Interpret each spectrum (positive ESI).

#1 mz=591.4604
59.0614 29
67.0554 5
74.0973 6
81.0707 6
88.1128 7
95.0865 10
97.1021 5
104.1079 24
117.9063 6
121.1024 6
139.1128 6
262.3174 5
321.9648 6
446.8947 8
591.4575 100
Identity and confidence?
Low-mass fragments fit 139.1128 C9H15O+, 121.1024 C9H13+, 104.1079 C5H14NO+, 97.1021 C7H13+, 95.0865 C7H11+, 88.1128 C5H14N+, 81.0707 C6H9+, 74.0973 C4H12N+, 67.0554 C5H7+, 59.0614 C2H7N2+. Possible markers: 104.1079 (choline). No confident formula. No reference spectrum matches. Eluted at 4.8 min.

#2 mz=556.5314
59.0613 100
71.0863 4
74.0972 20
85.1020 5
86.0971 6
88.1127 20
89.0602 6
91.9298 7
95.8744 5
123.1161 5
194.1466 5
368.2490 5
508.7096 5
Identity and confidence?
Best ion formula, uncertain: C34H70NO4+. A better scan would help confirm this. Much of the strong signal is not assigned to this ion. Eluted at 4.6 min.

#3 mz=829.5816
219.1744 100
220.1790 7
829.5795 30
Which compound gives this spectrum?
Best ion formula, uncertain: C45H83NO10P+. What was isolated is the M+1 isotope of that ion. Eluted at 4.7 min.

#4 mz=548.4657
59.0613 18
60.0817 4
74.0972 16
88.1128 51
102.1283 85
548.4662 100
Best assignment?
C32H63NNaO4+; most likely C32H63NO4 as [M+Na]+. No structure assigned. This ion alone may not settle the call. Eluted at 4.8 min.
Fragment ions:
548.4662 = C32H63NNaO4+ (precursor)
102.1283 = C6H16N+
88.1128 = C5H14N+
74.0972 = C4H12N+
60.0817 = C3H10N+

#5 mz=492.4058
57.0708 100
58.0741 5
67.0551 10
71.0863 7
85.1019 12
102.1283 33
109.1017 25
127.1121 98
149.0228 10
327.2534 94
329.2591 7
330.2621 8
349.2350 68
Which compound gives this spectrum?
Ion formula C30H54NO4+; adduct and structure open. Likely class: Benzene and substituted derivatives. A better scan would help confirm this. Eluted at 4.6 min.
Fragment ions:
327.2534 = C19H35O4+ (loss of C11H19N)
127.1121 = C8H15O+
109.1017 = C8H13+
85.1019 = C6H13+
71.0863 = C5H11+
67.0551 = C5H7+
57.0708 = C4H9+

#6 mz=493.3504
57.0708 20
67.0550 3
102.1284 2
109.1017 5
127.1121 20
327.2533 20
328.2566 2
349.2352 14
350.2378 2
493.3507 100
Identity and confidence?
Best ion formula, uncertain: C27H50NaO6+. Eluted at 4.6 min.
Fragment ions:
493.3507 = C27H50NaO6+ (precursor)
349.2352 = C19H34NaO4+ (loss of C8H16O2)
127.1121 = C8H15O+
109.1017 = C8H13+
67.0550 = C5H7+
57.0708 = C4H9+

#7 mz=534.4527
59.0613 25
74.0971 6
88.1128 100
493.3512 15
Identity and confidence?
Best ion formula, uncertain: C33H60NO4+. This ion alone may not settle the call. Eluted at 4.8 min.
Fragment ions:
88.1128 = C5H14N+
74.0971 = C4H12N+

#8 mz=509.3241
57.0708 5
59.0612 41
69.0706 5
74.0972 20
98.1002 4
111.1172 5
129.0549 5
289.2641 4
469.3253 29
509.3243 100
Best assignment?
Ion formula C27H50KO6+; adduct and structure open. This ion alone may not settle the call. Eluted at 4.8 min.

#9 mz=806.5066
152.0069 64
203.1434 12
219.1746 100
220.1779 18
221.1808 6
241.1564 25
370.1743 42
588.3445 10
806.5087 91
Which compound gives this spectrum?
[M+Na]+ of C48H69N3O6; best candidate, uncertain: Irganox 3114, CC(C)(C)c1cc(Cn2c(=O)n(Cc3cc(C(C)(C)C)c(O)c(C(C)(C)C)c3)c(=O)n(Cc3cc(C(C)(C)C)c(O)c(C(C)(C)C)c3)c2=O)cc(C(C)(C)C)c1O. Likely class: Benzene and substituted derivatives. Eluted at 4.7 min.
Fragment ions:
806.5087 = C48H69N3NaO6+ (precursor)
370.1743 = C18H25N3NaO4+
219.1746 = C15H23O+
203.1434 = C14H19O+
152.0069 = C3H3N3NaO3+
Ranked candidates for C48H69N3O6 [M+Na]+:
Irganox 3114, CC(C)(C)c1cc(Cn2c(=O)n(Cc3cc(C(C)(C)C)c(O)c(C(C)(C)C)c3)c(=O)n(Cc3cc(C(C)(C)C)c(O)c(C(C)(C)C)c3)c2=O)cc(C(C)(C)C)c1O (69%)
other (31%)

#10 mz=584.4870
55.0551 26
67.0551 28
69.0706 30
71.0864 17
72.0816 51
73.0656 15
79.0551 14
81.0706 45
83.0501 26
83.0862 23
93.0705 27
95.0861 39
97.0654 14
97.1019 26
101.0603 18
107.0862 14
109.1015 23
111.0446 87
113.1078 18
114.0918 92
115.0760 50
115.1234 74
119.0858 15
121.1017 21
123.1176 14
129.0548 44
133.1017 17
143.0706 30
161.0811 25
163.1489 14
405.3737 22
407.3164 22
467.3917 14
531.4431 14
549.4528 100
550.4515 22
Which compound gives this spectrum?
Best ion formula, uncertain: C34H66NO6+. A better scan would help confirm this. Eluted at 4.6 min.
Fragment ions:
550.4515 = C33H60NO5+ (loss of CH6O)
549.4528 = C34H61O5+ (loss of H2O + NH3)
531.4431 = C34H59O4+ (loss of 2 H2O + NH3)
467.3917 = C32H51O2+ (loss of C2H15NO4)
405.3737 = C27H49O2+ (loss of C7H17NO4)
163.1489 = C12H19+
161.0811 = C7H13O4+
143.0706 = C7H11O3+
133.1017 = C10H13+
129.0548 = C6H9O3+
123.1176 = C9H15+
121.1017 = C9H13+
119.0858 = C9H11+
115.0760 = C6H11O2+
111.0446 = C6H7O2+
109.1015 = C8H13+
107.0862 = C8H11+
101.0603 = C5H9O2+
97.1019 = C7H13+
97.0654 = C6H9O+
95.0861 = C7H11+
93.0705 = C7H9+
83.0862 = C6H11+
83.0501 = C5H7O+
81.0706 = C6H9+
79.0551 = C6H7+
73.0656 = C4H9O+
71.0864 = C5H11+
69.0706 = C5H9+
67.0551 = C5H7+
55.0551 = C4H7+

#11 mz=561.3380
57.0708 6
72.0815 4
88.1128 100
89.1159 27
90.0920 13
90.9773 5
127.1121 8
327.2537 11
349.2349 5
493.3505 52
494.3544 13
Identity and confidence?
Low-mass fragments fit 90.0920 C4H12NO+, 88.1128 C5H14N+, 57.0708 C4H9+. No confident formula. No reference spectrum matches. Eluted at 4.6 min.

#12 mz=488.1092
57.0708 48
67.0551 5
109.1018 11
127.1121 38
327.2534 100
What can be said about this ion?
Low-mass fragments fit 109.1018 C8H13+, 67.0551 C5H7+, 57.0708 C4H9+. No confident formula. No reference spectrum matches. Eluted at 4.7 min.

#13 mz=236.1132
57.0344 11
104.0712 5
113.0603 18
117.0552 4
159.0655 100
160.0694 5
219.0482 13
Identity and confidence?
[M+NH4]+ of C9H14O6; probably triacetin, CC(=O)OCC(COC(C)=O)OC(C)=O or a near isomer. Eluted at 4.9 min.
Fragment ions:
159.0655 = C7H11O4+ (loss of C2H7NO2)
117.0552 = C5H9O3+ (loss of C4H9NO3)
113.0603 = C6H9O2+ (loss of C3H9NO4)
57.0344 = C3H5O+ (loss of C6H13NO5)
Ranked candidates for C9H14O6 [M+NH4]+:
triacetin, CC(=O)OCC(COC(C)=O)OC(C)=O (42%)
1,1-diacetyloxypropan-2-yl acetate, CC(=O)OC(C)C(OC(C)=O)OC(C)=O (4%)
other (54%)

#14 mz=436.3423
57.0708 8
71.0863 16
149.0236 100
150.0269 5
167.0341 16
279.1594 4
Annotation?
C26H46NO4+; most likely C26H42O4 as [M+NH4]+. No structure assigned. Eluted at 4.8 min.
Fragment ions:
279.1594 = C16H23O4+ (loss of C10H23N)
167.0341 = C8H7O4+
149.0236 = C8H5O3+
71.0863 = C5H11+
57.0708 = C4H9+
Ranked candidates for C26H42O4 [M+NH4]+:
Dinonyl phthalate, CCCCCCCCCOC(=O)c1ccccc1C(=O)OCCCCCCCCC (11%)
Octyl decyl phthalate, CCCCCCCCCCOC(=O)c1ccccc1C(=O)OCCCCCCCC (5%)
1-O-heptyl 2-O-undecyl benzene-1,2-dicarboxylate, CCCCCCCCCCCOC(=O)c1ccccc1C(=O)OCCCCCCC (4%)
bis(2-ethylheptyl) benzene-1,2-dicarboxylate, CCCCCC(CC)COC(=O)c1ccccc1C(=O)OCC(CC)CCCCC (3%)
other (77%)

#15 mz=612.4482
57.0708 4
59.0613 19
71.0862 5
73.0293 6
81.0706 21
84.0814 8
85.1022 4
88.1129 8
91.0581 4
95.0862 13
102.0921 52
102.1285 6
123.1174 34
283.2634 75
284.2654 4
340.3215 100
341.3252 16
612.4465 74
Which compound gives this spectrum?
Low-mass fragments fit 123.1174 C9H15+, 102.1285 C6H16N+, 102.0921 C5H12NO+, 95.0862 C7H11+, 88.1129 C5H14N+, 84.0814 C5H10N+, 81.0706 C6H9+, 73.0293 C3H5O2+, 71.0862 C5H11+, 59.0613 C2H7N2+. No confident formula. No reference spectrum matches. Eluted at 4.9 min.

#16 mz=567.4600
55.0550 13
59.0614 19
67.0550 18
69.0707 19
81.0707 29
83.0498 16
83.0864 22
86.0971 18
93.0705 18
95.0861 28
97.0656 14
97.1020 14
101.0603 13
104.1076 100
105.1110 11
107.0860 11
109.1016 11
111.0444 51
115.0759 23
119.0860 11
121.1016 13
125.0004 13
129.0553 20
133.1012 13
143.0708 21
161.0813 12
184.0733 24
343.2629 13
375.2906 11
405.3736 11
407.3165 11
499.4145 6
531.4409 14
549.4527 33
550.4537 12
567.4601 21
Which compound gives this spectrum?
Losses from the precursor: H2O to 549.4527, 2 H2O to 531.4409. Low-mass fragments fit 133.1012 C10H13+, 121.1016 C9H13+, 119.0860 C9H11+, 109.1016 C8H13+, 107.0860 C8H11+, 104.1076 C5H14NO+, 101.0603 C5H9O2+, 97.1020 C7H13+, 97.0656 C6H9O+, 95.0861 C7H11+, 93.0705 C7H9+, 86.0971 C5H12N+, 83.0864 C6H11+, 83.0498 C5H7O+, 81.0707 C6H9+, 69.0707 C5H9+, 67.0550 C5H7+, 59.0614 C2H7N2+, 55.0550 C4H7+. Possible markers: 104.1076 (choline). Formula candidates: C29H63N2O8+ 0.09. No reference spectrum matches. Eluted at 4.6 min.

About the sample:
Source: Homo sapiens
Preparation in this study: Plasma lipids extracted with chloroform/methanol (2:1); Ultimate 3000 LC with X-select CSH C18 column, Q-Exactive in data-dependent mode, ESI+ and ESI-; pooled plasma QC.
Material: plasma
Extract: chloroform/methanol (2:1)
Study: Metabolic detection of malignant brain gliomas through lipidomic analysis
